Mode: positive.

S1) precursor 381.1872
add_peak(219.1341, 1000) [C9H19N2O4+]
add_peak(261.1445, 929) [C11H21N2O5+]
add_peak(116.0708, 748) [C5H10NO2+]
add_peak(243.1342, 646) [C11H19N2O4+]
add_peak(72.0811, 496) [C4H10N+]
add_peak(98.0601, 476) [C5H8NO+]
add_peak(74.0603, 445) [C3H8NO+]
add_peak(114.0915, 402) [C6H12NO+]
add_peak(197.1292, 349) [C10H17N2O2+]
add_peak(118.0864, 274) [C5H12NO2+]
add_peak(297.1445, 236) [C14H21N2O5+ loss of CH8O4]
add_peak(86.0966, 217) [C5H12N+]
add_peak(173.1289, 204) [C8H17N2O2+]
add_peak(128.1071, 201) [C7H14NO+]
Interpretation: C15H29N2O9+; most likely C15H28N2O9 as [M+H]+. No structure assigned. Elutes at 0.6 min.

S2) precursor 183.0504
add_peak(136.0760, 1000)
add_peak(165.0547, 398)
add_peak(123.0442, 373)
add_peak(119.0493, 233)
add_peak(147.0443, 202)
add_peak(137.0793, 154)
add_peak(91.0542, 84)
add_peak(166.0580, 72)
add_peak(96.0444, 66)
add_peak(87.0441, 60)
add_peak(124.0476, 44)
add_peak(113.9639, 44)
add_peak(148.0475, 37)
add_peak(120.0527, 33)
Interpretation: Formula: undetermined. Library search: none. Elutes at 0.3 min.

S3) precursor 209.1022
add_peak(110.0602, 1000)
add_peak(87.0441, 805) [C4H7O2+]
add_peak(103.0391, 779) [C4H7O3+]
add_peak(101.0598, 494) [C5H9O2+]
add_peak(149.0598, 414)
add_peak(59.0496, 296) [C3H7O+]
add_peak(55.0547, 272) [C4H7+]
add_peak(89.0597, 247) [C4H9O2+]
add_peak(163.0965, 242) [C7H15O4+ loss of CH2O2]
add_peak(105.0336, 219) [C7H5O+]
add_peak(108.0809, 177)
add_peak(103.0754, 138) [C5H11O2+]
add_peak(192.0660, 128)
add_peak(193.0978, 105)
Interpretation: Composition C8H17O6+; not identified further. Elutes at 0.6 min.

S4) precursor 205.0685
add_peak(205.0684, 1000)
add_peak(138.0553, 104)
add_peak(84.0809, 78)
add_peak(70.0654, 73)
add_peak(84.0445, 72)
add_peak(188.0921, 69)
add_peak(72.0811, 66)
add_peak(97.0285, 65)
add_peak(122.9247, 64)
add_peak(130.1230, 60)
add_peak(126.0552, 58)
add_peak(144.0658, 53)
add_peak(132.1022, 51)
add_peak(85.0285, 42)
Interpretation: Fragments with one fitting formula: 138.0553 C7H8NO2+, 126.0552 C6H8NO2+, 84.0809 C5H10N+, 84.0445 C4H6NO+, 70.0654 C4H8N+. Possible markers: 84.0809 (lysine or pipecolate immonium), 84.0445 (glutamate or glutamine fragment), 70.0654 (proline immonium). Formula: undetermined. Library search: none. Elutes at 0.3 min.

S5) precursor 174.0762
add_peak(156.0656, 1000) [C7H10NO3+ loss of H2O]
add_peak(72.0810, 865) [C4H10N+]
add_peak(129.1024, 691)
add_peak(118.0864, 572) [C5H12NO2+ loss of C2O2]
add_peak(128.0708, 433) [C6H10NO2+ loss of CH2O2]
add_peak(84.0445, 391) [C4H6NO+ loss of C3H6O3]
add_peak(174.0763, 273) [C7H12NO4+ (precursor)]
add_peak(87.0441, 255) [C4H7O2+ loss of C3H5NO2]
add_peak(70.0654, 184) [C4H8N+]
add_peak(82.0652, 144) [C5H8N+ loss of C2H4O4]
add_peak(71.0606, 137)
add_peak(86.0965, 134) [C5H12N+ loss of C2O4]
add_peak(116.0708, 128) [C5H10NO2+ loss of C2H2O2]
add_peak(104.0706, 116) [C4H10NO2+ loss of C3H2O2]
Interpretation: C7H12NO4+; most likely C7H11NO4 as [M+H]+. No structure assigned. Elutes at 0.4 min.

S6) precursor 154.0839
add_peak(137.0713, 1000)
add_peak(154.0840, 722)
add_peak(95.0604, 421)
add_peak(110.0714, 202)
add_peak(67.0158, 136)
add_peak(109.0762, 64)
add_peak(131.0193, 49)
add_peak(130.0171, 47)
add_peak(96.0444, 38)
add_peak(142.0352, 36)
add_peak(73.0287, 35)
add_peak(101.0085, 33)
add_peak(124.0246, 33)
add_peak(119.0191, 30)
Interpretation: Composition C6H13NNaO2+; not identified further. Another ion of the same compound would help confirm this. Much of the strong signal is not assigned to this ion. Elutes at 0.3 min.

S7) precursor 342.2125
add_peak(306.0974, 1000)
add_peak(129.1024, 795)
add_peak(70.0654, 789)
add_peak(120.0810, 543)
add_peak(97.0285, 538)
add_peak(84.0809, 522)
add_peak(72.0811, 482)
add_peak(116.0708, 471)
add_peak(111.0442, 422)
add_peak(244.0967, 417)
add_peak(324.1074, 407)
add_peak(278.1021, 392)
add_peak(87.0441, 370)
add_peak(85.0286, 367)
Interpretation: Fragments with one fitting formula: 129.1024 C6H13N2O+, 120.0810 C8H10N+, 116.0708 C5H10NO2+, 111.0442 C6H7O2+, 97.0285 C5H5O2+, 87.0441 C4H7O2+, 85.0286 C4H5O2+, 84.0809 C5H10N+, 72.0811 C4H10N+, 70.0654 C4H8N+. Possible markers: 120.0810 (phenylalanine immonium), 84.0809 (lysine or pipecolate immonium), 70.0654 (proline immonium). Formula: undetermined. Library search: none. Elutes at 0.5 min.

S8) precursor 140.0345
add_peak(140.0346, 1000) [C6H6NO3+ (precursor)]
add_peak(112.0394, 501) [C5H6NO2+ loss of CO]
add_peak(113.9639, 90)
add_peak(95.0604, 29)
add_peak(113.0427, 29)
add_peak(72.9374, 26)
add_peak(122.0238, 25) [C6H4NO2+ loss of H2O]
add_peak(121.0398, 18)
add_peak(85.0285, 16)
add_peak(97.0648, 15)
Interpretation: Best ion formula, uncertain: C6H6NO3+. Elutes at 0.4 min.

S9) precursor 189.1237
add_peak(86.0965, 1000) [C5H12N+]
add_peak(130.0502, 481) [C5H8NO3+ loss of C3H9N]
add_peak(84.0445, 212) [C4H6NO+]
add_peak(144.1022, 186) [C7H14NO2+ loss of CH3NO]
add_peak(85.0649, 158) [C5H9O+]
add_peak(72.0810, 145) [C4H10N+]
add_peak(95.0492, 135) [C6H7O+ loss of C2H10N2O2]
add_peak(142.1229, 102)
add_peak(60.0448, 101) [C2H6NO+]
add_peak(102.0551, 92) [C4H8NO2+ loss of C4H9NO]
add_peak(170.0813, 88)
add_peak(101.0598, 84) [C5H9O2+ loss of C3H8N2O]
add_peak(118.0864, 79) [C5H12NO2+ loss of C3H5NO]
add_peak(148.0607, 76)
Interpretation: C8H17N2O3+; most likely C8H16N2O3 as [M+H]+. No structure assigned. A better scan would help confirm this. Elutes at 0.4 min.

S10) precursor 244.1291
add_peak(244.1291, 1000) [C10H18N3O4+ (precursor)]
add_peak(200.1286, 339)
add_peak(100.0757, 329) [C5H10NO+]
add_peak(146.0926, 298) [C5H12N3O2+ loss of C5H6O2]
add_peak(70.0654, 249) [C4H8N+]
add_peak(116.0708, 244) [C5H10NO2+]
add_peak(226.1183, 183) [C10H16N3O3+ loss of H2O]
add_peak(86.0965, 149) [C5H12N+]
add_peak(228.1229, 133)
add_peak(227.1025, 124) [C10H15N2O4+ loss of NH3]
add_peak(84.0445, 117) [C4H6NO+]
add_peak(228.1342, 102)
add_peak(114.0915, 97) [C6H12NO+]
add_peak(72.0811, 95) [C4H10N+]
Interpretation: Best ion formula, uncertain: C10H18N3O4+. Elutes at 0.4 min.

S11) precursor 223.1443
add_peak(223.1442, 1000) [C12H19N2O2+ (precursor)]
add_peak(123.0919, 700) [C7H11N2+]
add_peak(101.0598, 693) [C5H9O2+]
add_peak(162.0550, 521)
add_peak(206.0927, 471)
add_peak(205.0975, 367)
add_peak(55.0547, 320) [C4H7+]
add_peak(112.0507, 295)
add_peak(125.0963, 225) [C8H13O+ loss of C4H6N2O]
add_peak(178.0727, 216)
add_peak(206.0816, 209)
add_peak(88.0757, 196) [C4H10NO+]
add_peak(178.0864, 177) [C10H12NO2+ loss of C2H7N]
add_peak(108.0445, 175) [C6H6NO+]
Interpretation: Best ion formula, uncertain: C12H19N2O2+. Elutes at 0.5 min.

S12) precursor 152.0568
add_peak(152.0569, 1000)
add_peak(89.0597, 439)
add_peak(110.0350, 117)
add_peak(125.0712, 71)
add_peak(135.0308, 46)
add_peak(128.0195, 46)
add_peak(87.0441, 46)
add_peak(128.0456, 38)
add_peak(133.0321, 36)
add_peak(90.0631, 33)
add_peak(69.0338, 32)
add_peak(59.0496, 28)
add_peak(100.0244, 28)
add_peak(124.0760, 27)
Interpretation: Composition C5H6N5O+; not identified further. Elutes at 0.4 min.

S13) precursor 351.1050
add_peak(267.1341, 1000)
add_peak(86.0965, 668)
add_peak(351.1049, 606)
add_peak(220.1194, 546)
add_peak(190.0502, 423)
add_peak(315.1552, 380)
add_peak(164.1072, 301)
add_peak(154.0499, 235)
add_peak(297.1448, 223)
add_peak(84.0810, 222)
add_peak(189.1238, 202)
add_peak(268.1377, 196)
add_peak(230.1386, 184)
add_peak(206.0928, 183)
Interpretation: Fragments with one fitting formula: 164.1072 C10H14NO+, 154.0499 C7H8NO3+, 86.0965 C5H12N+, 84.0810 C5H10N+. Possible markers: 86.0965 (leucine or isoleucine immonium), 84.0810 (lysine or pipecolate immonium). Formula: undetermined. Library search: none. Elutes at 0.4 min.

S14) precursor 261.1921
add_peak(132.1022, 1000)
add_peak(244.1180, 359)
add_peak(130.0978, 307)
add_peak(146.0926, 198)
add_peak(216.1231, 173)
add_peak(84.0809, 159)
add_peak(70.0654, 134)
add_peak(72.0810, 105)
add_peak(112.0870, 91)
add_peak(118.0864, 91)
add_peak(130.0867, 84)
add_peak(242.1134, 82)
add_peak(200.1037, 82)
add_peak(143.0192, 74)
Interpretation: Fragments with one fitting formula: 146.0926 C5H12N3O2+, 132.1022 C6H14NO2+, 130.0978 C5H12N3O+, 130.0867 C6H12NO2+, 118.0864 C5H12NO2+, 112.0870 C5H10N3+, 84.0809 C5H10N+, 72.0810 C4H10N+, 70.0654 C4H8N+. Possible markers: 84.0809 (lysine or pipecolate immonium). Formula: undetermined. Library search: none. Elutes at 0.3 min.

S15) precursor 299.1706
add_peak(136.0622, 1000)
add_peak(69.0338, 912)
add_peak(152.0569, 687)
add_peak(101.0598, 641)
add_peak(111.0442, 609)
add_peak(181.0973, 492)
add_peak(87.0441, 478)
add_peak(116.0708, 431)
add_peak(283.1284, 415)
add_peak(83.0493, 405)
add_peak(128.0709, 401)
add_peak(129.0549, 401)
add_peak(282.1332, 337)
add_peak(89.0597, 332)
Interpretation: Fragments with one fitting formula: 136.0622 C5H6N5+, 128.0709 C6H10NO2+, 116.0708 C5H10NO2+, 89.0597 C4H9O2+, 87.0441 C4H7O2+, 83.0493 C5H7O+, 69.0338 C4H5O+. Possible markers: 136.0622 (protonated adenine), 89.0597 (polyethylene glycol unit). Formula: undetermined. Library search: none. Elutes at 0.4 min.

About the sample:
Source: Homo sapiens
Instrument: Q Exactive
Study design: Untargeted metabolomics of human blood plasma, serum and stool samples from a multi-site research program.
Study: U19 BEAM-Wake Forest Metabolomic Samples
